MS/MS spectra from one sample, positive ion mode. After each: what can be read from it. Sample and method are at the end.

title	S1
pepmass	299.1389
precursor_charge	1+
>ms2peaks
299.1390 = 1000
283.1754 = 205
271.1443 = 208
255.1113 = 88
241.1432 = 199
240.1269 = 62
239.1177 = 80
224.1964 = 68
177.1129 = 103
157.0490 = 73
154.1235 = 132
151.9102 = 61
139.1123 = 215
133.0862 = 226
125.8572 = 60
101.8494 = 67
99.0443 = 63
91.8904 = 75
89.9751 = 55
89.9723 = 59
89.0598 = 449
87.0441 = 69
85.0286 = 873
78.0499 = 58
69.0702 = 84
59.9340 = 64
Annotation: Ion C17H19N2O3+, likely [M+H]+ of C17H18N2O3; structure open. This scan alone may not settle the call. (p = 0.72). Retention time: 205 s.
Peak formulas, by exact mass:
  299.1390 C17H19N2O3+ precursor
  271.1443 C16H19N2O2+ (loss of CO)
  239.1177 C15H15N2O+ (loss of C2H4O2)
  139.1123 C9H15O+
  99.0443 C5H7O2+
  87.0441 C4H7O2+
  85.0286 C4H5O2+
  69.0702 C5H9+

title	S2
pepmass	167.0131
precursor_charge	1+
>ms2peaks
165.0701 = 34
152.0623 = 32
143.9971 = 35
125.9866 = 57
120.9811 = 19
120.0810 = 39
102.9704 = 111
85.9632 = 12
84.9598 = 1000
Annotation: Likely inorganic or metal-containing ion. (p = 0.80). Retention time: 204 s.

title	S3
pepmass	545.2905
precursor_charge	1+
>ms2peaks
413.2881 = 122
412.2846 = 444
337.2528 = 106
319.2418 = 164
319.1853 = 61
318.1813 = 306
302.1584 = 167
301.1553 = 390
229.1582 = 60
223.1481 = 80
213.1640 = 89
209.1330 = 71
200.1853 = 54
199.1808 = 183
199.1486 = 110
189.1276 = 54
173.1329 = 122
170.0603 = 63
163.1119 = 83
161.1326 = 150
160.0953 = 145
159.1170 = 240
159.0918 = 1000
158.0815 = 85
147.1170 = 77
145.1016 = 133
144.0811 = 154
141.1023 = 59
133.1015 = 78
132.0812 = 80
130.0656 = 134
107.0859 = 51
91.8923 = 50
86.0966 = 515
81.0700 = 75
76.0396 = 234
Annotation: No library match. No confident formula. Fragments with one fitting formula: 173.1329 C13H17+, 163.1119 C11H15O+, 161.1326 C12H17+, 159.1170 C12H15+, 159.0918 C10H11N2+, 158.0815 C7H12NO3+, 147.1170 C11H15+, 145.1016 C11H13+, 144.0811 C10H10N+, 141.1023 C7H13N2O+, 133.1015 C10H13+, 132.0812 C9H10N+, 130.0656 C9H8N+, 107.0859 C8H11+, 86.0966 C5H12N+, 81.0700 C6H9+, 76.0396 C2H6NO2+. Retention time: 210 s.

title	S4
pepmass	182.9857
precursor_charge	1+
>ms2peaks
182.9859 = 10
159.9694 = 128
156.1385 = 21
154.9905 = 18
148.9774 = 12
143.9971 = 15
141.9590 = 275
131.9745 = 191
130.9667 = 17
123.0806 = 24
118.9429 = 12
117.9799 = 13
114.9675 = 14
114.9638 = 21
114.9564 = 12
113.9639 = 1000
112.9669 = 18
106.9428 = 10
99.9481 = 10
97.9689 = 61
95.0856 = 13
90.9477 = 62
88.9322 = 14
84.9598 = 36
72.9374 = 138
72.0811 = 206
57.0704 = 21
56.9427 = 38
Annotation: Likely inorganic or metal-containing ion. (p = 0.80). Retention time: 204 s.

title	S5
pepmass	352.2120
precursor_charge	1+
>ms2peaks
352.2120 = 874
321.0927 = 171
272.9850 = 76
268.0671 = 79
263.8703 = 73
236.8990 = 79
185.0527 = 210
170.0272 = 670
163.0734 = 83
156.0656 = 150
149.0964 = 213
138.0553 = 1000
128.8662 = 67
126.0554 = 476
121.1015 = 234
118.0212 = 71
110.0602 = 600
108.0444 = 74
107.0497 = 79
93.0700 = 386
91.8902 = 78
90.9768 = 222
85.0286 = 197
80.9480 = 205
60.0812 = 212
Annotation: Tentative composition C19H30NO5+. (p = 0.79). Retention time: 210 s.
Peak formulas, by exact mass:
  352.2120 C19H30NO5+ precursor
  156.0656 C7H10NO3+
  149.0964 C10H13O+
  138.0553 C7H8NO2+
  126.0554 C6H8NO2+
  121.1015 C9H13+
  110.0602 C6H8NO+
  108.0444 C6H6NO+
  107.0497 C7H7O+
  93.0700 C7H9+
  85.0286 C4H5O2+
  60.0812 C3H10N+

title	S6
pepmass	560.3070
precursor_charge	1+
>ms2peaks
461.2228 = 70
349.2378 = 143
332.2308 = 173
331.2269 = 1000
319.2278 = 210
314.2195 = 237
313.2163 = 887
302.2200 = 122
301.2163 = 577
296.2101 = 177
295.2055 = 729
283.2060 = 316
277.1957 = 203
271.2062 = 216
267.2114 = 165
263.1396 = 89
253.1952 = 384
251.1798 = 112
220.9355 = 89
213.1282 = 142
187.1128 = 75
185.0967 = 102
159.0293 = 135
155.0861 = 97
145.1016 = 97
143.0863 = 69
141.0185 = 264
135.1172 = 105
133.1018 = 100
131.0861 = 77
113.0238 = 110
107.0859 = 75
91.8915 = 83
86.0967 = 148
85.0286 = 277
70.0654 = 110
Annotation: Ion C27H46NO11+, likely [M+NH4]+ of C27H42O11; structure open. (p = 0.89). Retention time: 203 s.
Peak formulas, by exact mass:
  349.2378 C21H33O4+
  331.2269 C21H31O3+
  319.2278 C20H31O3+
  301.2163 C20H29O2+
  295.2055 C21H27O+
  283.2060 C20H27O+
  277.1957 C21H25+
  271.2062 C19H27O+
  267.2114 C20H27+
  253.1952 C19H25+
  251.1798 C19H23+
  213.1282 C15H17O+
  187.1128 C13H15O+
  185.0967 C13H13O+
  159.0293 C6H7O5+
  155.0861 C12H11+
  145.1016 C11H13+
  143.0863 C11H11+
  141.0185 C6H5O4+
  135.1172 C10H15+
  133.1018 C10H13+
  131.0861 C10H11+
  113.0238 C5H5O3+
  107.0859 C8H11+
  85.0286 C4H5O2+
Chance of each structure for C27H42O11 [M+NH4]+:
  CC12CCC(OC3OC(C(=O)O)C(O)C(O)C3O)CC1CCC1C2C(O)CC2(C)C1CCC2(O)C(=O)CO (0.12)
  Cortolone-3-glucuronide, CC12CC(OC3OC(C(=O)O)C(O)C(O)C3O)CCC1CCC1C2C(=O)CC2(C)C1CCC2(O)C(O)CO (0.09)
  other (0.79)

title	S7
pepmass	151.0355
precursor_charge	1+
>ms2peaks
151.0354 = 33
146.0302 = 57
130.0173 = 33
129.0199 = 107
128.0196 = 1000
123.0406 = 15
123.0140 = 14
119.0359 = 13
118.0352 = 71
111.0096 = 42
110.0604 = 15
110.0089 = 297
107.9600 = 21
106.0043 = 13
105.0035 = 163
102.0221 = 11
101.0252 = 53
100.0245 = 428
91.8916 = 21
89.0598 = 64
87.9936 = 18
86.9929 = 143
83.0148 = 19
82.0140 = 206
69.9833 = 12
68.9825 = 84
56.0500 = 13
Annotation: Likely magnesium adduct ion: MgC5H7N2O2+. (p = 0.79). Retention time: 202 s.

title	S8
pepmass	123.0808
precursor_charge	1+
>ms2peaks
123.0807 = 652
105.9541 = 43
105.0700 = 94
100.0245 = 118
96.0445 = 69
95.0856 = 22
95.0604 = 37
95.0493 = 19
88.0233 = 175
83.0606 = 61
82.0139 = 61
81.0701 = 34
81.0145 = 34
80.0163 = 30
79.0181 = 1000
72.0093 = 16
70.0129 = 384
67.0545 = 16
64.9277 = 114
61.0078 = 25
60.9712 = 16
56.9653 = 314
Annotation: Ion C8H11O+, likely [M+H]+ of C8H10O; structure open. Retention time: 205 s.

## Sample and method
Source: Homo sapiens
Instrument: Q Exactive
Study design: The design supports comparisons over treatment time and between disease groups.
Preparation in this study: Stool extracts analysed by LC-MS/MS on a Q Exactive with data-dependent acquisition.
Sample: time: week 0; clinical group: Crohn's disease; material: feces
Dataset: Untargeted Metabolomics Samples UCSD
Tags: untargeted metabolomics, LCMS
Repository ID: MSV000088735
